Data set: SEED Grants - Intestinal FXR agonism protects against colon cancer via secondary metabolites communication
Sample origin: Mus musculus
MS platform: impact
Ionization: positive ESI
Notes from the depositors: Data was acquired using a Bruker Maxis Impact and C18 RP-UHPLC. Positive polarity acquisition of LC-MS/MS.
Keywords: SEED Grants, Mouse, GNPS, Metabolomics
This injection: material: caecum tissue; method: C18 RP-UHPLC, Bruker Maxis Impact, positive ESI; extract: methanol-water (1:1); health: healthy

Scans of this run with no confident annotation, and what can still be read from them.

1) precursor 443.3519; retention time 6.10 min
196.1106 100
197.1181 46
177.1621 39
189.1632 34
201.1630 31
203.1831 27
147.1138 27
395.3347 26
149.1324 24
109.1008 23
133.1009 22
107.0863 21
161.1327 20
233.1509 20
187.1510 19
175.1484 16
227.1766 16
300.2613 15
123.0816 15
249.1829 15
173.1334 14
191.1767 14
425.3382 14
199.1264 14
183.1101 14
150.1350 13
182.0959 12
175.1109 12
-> Ion formula C29H47O3+; adduct and structure open.

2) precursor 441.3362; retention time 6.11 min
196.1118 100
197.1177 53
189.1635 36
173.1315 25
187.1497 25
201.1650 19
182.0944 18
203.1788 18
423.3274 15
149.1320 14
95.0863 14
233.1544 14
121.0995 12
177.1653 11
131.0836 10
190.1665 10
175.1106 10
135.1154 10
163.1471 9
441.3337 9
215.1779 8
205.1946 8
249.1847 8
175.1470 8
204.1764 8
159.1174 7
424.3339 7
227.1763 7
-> Ion formula C29H45O3+; adduct and structure open. This scan alone may not settle the call.

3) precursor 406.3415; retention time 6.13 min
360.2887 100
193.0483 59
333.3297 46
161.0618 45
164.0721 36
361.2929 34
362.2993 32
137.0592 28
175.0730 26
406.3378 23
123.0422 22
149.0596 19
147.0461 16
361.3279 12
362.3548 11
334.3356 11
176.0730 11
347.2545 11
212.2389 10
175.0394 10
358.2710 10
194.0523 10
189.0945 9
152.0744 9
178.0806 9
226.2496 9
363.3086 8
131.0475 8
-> Tentative composition C24H44N3O2+. This scan alone may not settle the call.

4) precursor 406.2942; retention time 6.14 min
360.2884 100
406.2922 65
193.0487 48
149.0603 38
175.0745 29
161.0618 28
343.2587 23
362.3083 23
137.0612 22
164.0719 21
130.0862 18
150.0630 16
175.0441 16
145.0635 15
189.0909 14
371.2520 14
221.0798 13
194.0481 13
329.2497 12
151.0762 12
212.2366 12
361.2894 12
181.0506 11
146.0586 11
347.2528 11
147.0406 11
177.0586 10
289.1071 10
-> Tentative composition C24H40NO4+. This scan alone may not settle the call.

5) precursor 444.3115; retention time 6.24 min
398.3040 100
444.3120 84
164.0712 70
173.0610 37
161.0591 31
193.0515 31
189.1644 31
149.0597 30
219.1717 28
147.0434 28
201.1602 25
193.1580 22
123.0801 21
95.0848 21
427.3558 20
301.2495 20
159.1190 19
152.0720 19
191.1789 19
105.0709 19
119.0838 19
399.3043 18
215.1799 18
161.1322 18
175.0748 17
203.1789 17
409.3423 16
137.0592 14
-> Tentative composition C27H42NO4+. Estimated probability 0.55.
Peaks:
  95.0848 C7H11+
  123.0801 C8H11O+
  137.0592 C8H9O2+
  147.0434 C9H7O2+
  149.0597 C9H9O2+
  161.0591 C10H9O2+
  161.1322 C12H17+
  164.0712 C9H10NO2+
  175.0748 C11H11O2+
  189.1644 C14H21+
  191.1789 C14H23+
  193.0515 C13H7NO+•
  193.1580 C13H21O+
  203.1789 C15H23+
  215.1799 C16H23+
  398.3040 C26H40NO2+
  444.3120 precursor

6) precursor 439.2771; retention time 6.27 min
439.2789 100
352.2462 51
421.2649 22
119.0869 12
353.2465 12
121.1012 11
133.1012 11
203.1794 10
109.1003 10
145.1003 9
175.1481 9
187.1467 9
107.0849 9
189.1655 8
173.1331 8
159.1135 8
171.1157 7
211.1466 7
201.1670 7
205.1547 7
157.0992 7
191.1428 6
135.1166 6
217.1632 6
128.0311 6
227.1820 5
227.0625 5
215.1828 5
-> Tentative composition C21H40N2NaO6+. This scan alone may not settle the call. Estimated probability 0.74.
Peaks:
  107.0849 C8H11+
  109.1003 C8H13+
  121.1012 C9H13+
  128.0311 C3H7NNaO3+
  133.1012 C10H13+
  135.1166 C10H15+
  145.1003 C11H13+
  171.1157 C13H15+
  173.1331 C13H17+
  175.1481 C13H19+
  191.1428 C13H19O+
  203.1794 C15H23+
  205.1547 C9H21N2O3+
  227.0625 C7H12N2NaO5+
  421.2649 C21H38N2NaO5+
  439.2789 precursor

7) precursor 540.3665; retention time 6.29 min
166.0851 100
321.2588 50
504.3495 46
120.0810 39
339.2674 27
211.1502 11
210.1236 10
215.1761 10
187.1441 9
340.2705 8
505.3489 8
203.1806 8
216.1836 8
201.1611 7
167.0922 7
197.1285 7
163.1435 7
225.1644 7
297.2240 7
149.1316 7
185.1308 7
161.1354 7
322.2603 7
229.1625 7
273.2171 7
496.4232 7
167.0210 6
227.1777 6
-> Likely Phe-DCA, CC(CCC(=O)NC(Cc1ccccc1)C(=O)O)C1CCC2C3CCC4CC(O)CCC4(C)C3CC(O)C12C or a close isomer (C33H49NO5, [M+H]+). This scan alone may not settle the call. Estimated probability 0.84.
Peaks:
  120.0810 C8H10N+
  149.1316 C11H17+
  166.0851 C9H12NO2+
  225.1644 C17H21+
  339.2674 C24H35O+
Chance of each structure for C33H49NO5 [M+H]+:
  Phe-DCA, CC(CCC(=O)NC(Cc1ccccc1)C(=O)O)C1CCC2C3CCC4CC(O)CCC4(C)C3CC(O)C12C, p=29%
  Phenylalanine conjugated chenodeoxycholic acid, CC(CCC(=O)NC(Cc1ccccc1)C(=O)O)C1CCC2C3C(O)CC4CC(O)CCC4(C)C3CCC12C, p=7%
  other, p=64%

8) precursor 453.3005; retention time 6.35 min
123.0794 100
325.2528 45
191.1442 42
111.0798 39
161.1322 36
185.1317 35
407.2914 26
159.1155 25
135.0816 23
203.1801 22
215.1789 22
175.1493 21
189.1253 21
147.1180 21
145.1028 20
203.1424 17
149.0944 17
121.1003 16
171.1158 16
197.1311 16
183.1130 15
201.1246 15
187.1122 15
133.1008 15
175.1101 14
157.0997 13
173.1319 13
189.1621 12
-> Ion C29H41O4+, likely [M+H]+ of C29H40O4; structure open. This scan alone may not settle the call. Estimated probability 0.78.
Peaks:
  111.0798 C7H11O+
  121.1003 C9H13+
  123.0794 C8H11O+
  133.1008 C10H13+
  161.1322 C12H17+
  171.1158 C13H15+
  173.1319 C13H17+
  185.1317 C14H17+
  187.1122 C13H15O+
  203.1424 C14H19O+
  203.1801 C15H23+
  215.1789 C16H23+
  325.2528 C23H33O+

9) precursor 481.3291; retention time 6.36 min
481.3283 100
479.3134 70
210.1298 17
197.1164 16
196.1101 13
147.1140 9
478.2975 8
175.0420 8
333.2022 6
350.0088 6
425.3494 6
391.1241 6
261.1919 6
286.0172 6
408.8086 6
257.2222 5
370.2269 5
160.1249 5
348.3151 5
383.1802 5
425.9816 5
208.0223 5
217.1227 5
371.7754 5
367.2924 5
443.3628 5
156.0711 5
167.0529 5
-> Ion formula C29H46NaO4+; adduct and structure open. This ion alone may not settle the call.

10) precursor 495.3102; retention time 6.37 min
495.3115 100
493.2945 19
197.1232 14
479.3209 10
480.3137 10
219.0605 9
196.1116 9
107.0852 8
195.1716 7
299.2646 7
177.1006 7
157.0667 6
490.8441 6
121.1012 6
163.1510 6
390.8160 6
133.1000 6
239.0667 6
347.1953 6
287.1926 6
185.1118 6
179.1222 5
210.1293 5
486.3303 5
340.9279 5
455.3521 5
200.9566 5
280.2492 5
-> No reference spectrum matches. No formula scored well. Small ions: 121.1012 C9H13+, 107.0852 C8H11+.

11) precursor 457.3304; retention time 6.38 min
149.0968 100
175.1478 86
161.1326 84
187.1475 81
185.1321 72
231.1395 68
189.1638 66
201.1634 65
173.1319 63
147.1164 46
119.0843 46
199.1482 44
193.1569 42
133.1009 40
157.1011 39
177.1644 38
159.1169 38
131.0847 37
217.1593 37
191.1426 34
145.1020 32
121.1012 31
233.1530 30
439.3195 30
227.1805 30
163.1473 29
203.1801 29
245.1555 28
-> Ion C29H45O4+, likely [M+H]+ of C29H44O4; structure open. Estimated probability 0.83.
Peaks:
  121.1012 C9H13+
  131.0847 C10H11+
  133.1009 C10H13+
  147.1164 C11H15+
  149.0968 C10H13O+
  157.1011 C12H13+
  159.1169 C12H15+
  161.1326 C12H17+
  163.1473 C12H19+
  173.1319 C13H17+
  175.1478 C13H19+
  177.1644 C13H21+
  185.1321 C14H17+
  187.1475 C14H19+
  189.1638 C14H21+
  191.1426 C13H19O+
  199.1482 C15H19+
  201.1634 C15H21+
  203.1801 C15H23+
  217.1593 C15H21O+
  233.1530 C15H21O2+
  439.3195 C29H43O3+
Chance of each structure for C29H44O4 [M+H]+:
  30-Norhederagenin, C=C1CCC2(C(=O)O)CCC3(C)C(=CCC4C5(C)CCC(O)C(C)(CO)C5CCC43C)C2C1, p=11%
  CC(C)=CCCC1=C2C(CC3(C)C2CC(O)C2C4(C)CCC(O)C(C)C4CCC23C)OC1=O, p=4%
  other, p=85%

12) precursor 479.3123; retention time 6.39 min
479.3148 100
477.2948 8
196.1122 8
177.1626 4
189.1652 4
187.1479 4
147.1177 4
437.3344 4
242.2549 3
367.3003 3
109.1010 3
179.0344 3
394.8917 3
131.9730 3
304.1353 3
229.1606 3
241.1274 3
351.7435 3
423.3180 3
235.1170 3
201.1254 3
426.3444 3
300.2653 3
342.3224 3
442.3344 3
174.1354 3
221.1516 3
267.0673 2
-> Tentative composition C29H44NaO4+. This scan alone may not settle the call.

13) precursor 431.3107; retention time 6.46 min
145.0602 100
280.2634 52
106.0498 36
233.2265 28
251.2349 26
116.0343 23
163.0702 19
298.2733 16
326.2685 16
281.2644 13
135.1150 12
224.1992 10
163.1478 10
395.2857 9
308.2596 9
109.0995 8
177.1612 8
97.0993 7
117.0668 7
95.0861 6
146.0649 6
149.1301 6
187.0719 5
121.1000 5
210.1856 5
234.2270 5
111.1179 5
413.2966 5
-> [M+H]+ of C22H42N2O6; a weak lead is N-3-hydroxy-13-methyl-hexadecanoyl glycyl-serine, CC(C)CCCCCCCCCCCC(O)CC(=O)NCC(=O)NC(CO)C(=O)O or something close to it. Estimated probability 0.64.
Peaks:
  95.0861 C7H11+
  106.0498 C3H8NO3+
  116.0343 C4H6NO3+
  121.1000 C9H13+
  145.0602 C5H9N2O3+
  163.0702 C5H11N2O4+
  163.1478 C12H19+
  187.0719 C7H11N2O4+
  210.1856 C13H24NO+
  233.2265 C17H29+
  280.2634 C18H34NO+
  298.2733 C18H36NO2+
  326.2685 C19H36NO3+
Chance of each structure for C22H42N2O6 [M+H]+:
  N-3-hydroxy-13-methyl-hexadecanoyl glycyl-serine, CC(C)CCCCCCCCCCCC(O)CC(=O)NCC(=O)NC(CO)C(=O)O, p=64%
  CCCCCCCCCCCCCCC(O)CC(=O)NCC(=O)NC(CO)C(=O)O (in silico), p=4%
  other, p=32%

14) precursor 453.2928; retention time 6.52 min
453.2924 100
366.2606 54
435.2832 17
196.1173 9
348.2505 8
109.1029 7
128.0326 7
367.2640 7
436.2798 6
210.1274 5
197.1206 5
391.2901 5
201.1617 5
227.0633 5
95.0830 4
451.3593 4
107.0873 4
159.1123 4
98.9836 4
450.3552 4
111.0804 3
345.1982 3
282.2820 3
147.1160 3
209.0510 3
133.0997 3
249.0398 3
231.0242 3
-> Tentative composition C22H42N2NaO6+. Estimated probability 0.52.
Peaks:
  111.0804 C7H11O+
  147.1160 C11H15+
  159.1123 C7H15N2O2+
  196.1173 C7H18NO5+
  210.1274 C15H16N+
  227.0633 C7H12N2NaO5+
  345.1982 C14H30N2NaO6+
  348.2505 C19H35NNaO3+
  366.2606 C19H37NNaO4+
  435.2832 C22H40N2NaO5+
  453.2924 precursor
Chance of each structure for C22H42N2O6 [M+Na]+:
  N-3-hydroxy-13-methyl-hexadecanoyl glycyl-serine, CC(C)CCCCCCCCCCCC(O)CC(=O)NCC(=O)NC(CO)C(=O)O, p=13%
  other, p=87%

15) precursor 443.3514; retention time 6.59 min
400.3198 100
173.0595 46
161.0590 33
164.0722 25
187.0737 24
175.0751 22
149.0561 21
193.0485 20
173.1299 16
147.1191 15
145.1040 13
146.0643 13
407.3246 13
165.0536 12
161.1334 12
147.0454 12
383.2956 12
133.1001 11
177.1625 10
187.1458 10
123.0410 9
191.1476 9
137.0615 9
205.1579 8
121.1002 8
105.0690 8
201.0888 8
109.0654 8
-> Tentative composition C29H47O3+. Much of the strong signal is not assigned to this ion.

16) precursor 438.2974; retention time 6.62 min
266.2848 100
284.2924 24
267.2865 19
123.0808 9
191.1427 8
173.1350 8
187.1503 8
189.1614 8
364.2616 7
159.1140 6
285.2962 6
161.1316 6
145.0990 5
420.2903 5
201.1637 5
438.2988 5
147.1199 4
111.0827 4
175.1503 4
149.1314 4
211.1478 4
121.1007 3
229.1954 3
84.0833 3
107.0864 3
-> Tentatively the lipid LPE O-16:1 (C21H44NO6P, [M+H]+). This scan alone may not settle the call. Estimated probability 0.61.
Peaks:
  123.0808 C8H11O+
  161.1316 C12H17+
  191.1427 C13H19O+
  201.1637 C15H21+
  266.2848 C18H36N+
  364.2616 C18H39NO4P+
  438.2988 precursor

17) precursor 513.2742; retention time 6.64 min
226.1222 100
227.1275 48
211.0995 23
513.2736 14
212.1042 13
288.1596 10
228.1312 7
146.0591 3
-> Ion C32H37N2O4+, likely [M+H]+ of C32H36N2O4; structure open. This scan alone may not settle the call. Estimated probability 0.72.
Peaks:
  211.0995 C14H13NO+•
  212.1042 C11H16O4+•
  226.1222 C15H16NO+
  288.1596 C17H22NO3+
  513.2736 precursor

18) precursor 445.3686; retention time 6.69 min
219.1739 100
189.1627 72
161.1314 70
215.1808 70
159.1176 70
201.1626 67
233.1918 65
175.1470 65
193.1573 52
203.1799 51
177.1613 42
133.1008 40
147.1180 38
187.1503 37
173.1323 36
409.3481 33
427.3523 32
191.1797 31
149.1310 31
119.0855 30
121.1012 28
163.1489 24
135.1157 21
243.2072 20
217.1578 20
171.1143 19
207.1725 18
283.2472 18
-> Tentative composition C29H49O3+. This ion alone may not settle the call. Estimated probability 0.68.
Peaks:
  119.0855 C9H11+
  121.1012 C9H13+
  133.1008 C10H13+
  135.1157 C10H15+
  159.1176 C12H15+
  161.1314 C12H17+
  173.1323 C13H17+
  175.1470 C13H19+
  189.1627 C14H21+
  191.1797 C14H23+
  201.1626 C15H21+
  203.1799 C15H23+
  217.1578 C15H21O+
  219.1739 C15H23O+

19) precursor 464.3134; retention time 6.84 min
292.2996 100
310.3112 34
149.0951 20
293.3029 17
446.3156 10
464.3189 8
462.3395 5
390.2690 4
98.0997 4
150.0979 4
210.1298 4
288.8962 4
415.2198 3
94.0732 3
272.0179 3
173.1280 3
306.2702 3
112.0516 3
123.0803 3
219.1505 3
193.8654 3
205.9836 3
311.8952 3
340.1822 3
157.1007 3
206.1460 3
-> Probably LPE O-18:2, C23H46NO6P, as [M+H]+. Estimated probability 0.76.
Peaks:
  149.0951 C10H13O+
  292.2996 C20H38N+
  310.3112 C20H40NO+
